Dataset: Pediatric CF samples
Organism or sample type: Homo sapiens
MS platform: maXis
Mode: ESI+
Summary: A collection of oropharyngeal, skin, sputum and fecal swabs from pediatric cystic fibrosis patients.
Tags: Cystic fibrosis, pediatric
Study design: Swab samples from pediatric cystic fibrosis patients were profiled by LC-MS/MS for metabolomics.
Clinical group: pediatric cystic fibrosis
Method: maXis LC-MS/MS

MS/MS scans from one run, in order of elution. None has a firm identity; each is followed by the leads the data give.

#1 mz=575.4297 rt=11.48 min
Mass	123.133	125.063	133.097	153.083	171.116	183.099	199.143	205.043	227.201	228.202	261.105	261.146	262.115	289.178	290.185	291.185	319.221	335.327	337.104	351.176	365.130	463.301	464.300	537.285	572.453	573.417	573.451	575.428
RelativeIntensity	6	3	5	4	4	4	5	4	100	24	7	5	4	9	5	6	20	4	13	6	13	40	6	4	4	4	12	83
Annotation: Tentative composition C35H59O6+.

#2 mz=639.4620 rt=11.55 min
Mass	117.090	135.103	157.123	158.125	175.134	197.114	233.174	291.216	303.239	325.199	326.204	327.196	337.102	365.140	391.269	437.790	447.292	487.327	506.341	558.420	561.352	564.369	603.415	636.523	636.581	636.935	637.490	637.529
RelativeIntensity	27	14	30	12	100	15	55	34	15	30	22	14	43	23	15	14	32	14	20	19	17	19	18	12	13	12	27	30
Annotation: By mass alone: 157.123 C9H17O2+.

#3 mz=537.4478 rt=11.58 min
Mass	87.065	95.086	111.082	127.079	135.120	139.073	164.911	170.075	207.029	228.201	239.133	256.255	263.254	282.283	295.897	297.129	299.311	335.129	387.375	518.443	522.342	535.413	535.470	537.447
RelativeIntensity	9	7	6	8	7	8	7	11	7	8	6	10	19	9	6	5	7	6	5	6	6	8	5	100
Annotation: Composition C31H62NaO5+; not identified further. Another ion of the same compound would help confirm this.

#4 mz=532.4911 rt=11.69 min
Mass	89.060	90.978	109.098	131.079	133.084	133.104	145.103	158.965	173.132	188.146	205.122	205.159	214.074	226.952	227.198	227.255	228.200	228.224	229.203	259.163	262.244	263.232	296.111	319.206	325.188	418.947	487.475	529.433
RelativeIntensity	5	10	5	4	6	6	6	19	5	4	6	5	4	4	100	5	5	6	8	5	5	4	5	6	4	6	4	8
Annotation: Composition C31H66NO5+; not identified further. A better scan would help confirm this. Some main peaks are unassigned, so the spectrum may be mixed.

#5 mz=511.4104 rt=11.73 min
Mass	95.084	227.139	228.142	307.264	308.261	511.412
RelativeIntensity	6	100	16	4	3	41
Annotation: Formula candidates: C29H55N2O5+ 0.13.

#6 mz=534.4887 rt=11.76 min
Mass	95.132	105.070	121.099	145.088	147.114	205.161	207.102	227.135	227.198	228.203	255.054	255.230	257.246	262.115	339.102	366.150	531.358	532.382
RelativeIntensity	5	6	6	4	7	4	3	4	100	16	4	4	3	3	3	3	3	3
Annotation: Tentative composition C31H66NO5+. What was isolated is the M+2 isotope of that ion.

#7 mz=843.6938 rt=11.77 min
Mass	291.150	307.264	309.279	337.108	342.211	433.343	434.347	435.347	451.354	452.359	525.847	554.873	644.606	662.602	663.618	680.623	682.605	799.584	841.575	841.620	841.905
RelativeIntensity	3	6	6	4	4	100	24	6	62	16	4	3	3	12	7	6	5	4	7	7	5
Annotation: Tentative composition C58H92NaO2+.
Peaks:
307.264 C20H35O2+
309.279 C20H37O2+
433.343 C29H46NaO+

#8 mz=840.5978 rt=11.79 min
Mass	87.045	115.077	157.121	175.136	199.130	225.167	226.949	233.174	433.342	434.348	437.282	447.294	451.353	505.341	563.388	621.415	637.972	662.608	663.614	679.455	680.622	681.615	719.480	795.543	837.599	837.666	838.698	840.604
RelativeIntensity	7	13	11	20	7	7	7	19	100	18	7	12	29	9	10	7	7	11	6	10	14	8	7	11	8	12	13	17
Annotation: Losses from the precursor: C2H7N to 795.543.

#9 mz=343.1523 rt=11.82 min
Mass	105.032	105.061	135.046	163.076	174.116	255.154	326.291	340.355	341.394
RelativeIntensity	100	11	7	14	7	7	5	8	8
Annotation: [M+H]+ of C20H22O5; best candidate, uncertain: Di(propylene glycol) dibenzoate, CC(COCC(C)OC(=O)c1ccccc1)OC(=O)c1ccccc1.
Peaks:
105.032 C7H5O+
Ranked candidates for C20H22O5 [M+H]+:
Di(propylene glycol) dibenzoate, CC(COCC(C)OC(=O)c1ccccc1)OC(=O)c1ccccc1 (0.57)
2-(2-benzoyloxypropoxy)propyl benzoate, CC(COC(=O)c1ccccc1)OCC(C)OC(=O)c1ccccc1 (0.07)
3-(2-benzoyloxypropoxy)propyl benzoate, CC(COCCCOC(=O)c1ccccc1)OC(=O)c1ccccc1 (0.06)
other (0.30)

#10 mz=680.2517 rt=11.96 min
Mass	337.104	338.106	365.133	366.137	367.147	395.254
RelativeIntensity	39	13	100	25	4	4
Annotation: Formula candidates: C30H43NNaO15+ 0.10.

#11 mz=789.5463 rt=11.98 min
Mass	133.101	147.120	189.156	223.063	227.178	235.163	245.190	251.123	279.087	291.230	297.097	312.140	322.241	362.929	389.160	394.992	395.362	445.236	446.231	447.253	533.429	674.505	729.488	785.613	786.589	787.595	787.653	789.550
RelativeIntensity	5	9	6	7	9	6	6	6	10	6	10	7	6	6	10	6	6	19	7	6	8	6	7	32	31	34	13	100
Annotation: By mass alone: 133.101 C10H13+.

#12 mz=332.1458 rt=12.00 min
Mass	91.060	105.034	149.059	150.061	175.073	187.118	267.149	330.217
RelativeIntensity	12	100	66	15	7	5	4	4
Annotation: Likely Diethylene glycol dibenzoate, O=C(OCCOCCOC(=O)c1ccccc1)c1ccccc1 or a close isomer (C18H18O5, [M+NH4]+).
Peaks:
105.034 C7H5O+
149.059 C9H9O2+ loss of C9H13NO3
Ranked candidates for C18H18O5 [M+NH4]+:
Diethylene glycol dibenzoate, O=C(OCCOCCOC(=O)c1ccccc1)c1ccccc1 (0.39)
other (0.61)

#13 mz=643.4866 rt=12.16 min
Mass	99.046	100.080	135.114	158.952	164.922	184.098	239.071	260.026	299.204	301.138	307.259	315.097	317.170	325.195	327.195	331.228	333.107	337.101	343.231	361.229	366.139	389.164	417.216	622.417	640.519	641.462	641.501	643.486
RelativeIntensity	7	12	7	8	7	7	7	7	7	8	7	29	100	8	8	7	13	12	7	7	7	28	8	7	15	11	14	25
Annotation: Formula candidates: C35H67N2O8+ 0.15.

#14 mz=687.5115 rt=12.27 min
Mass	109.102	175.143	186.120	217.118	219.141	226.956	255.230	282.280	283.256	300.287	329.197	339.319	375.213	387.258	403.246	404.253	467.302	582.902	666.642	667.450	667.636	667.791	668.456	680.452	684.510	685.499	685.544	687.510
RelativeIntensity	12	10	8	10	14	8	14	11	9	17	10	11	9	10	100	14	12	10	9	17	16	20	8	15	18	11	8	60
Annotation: No annotation.

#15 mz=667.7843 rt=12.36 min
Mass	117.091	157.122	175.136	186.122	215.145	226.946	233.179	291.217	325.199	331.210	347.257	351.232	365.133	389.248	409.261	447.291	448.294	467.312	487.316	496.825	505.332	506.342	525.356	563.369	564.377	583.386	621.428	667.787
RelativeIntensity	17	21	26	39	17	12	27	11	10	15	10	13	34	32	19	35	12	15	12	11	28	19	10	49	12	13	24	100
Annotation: By mass alone: 157.122 C9H17O2+, 117.091 C6H13O2+.
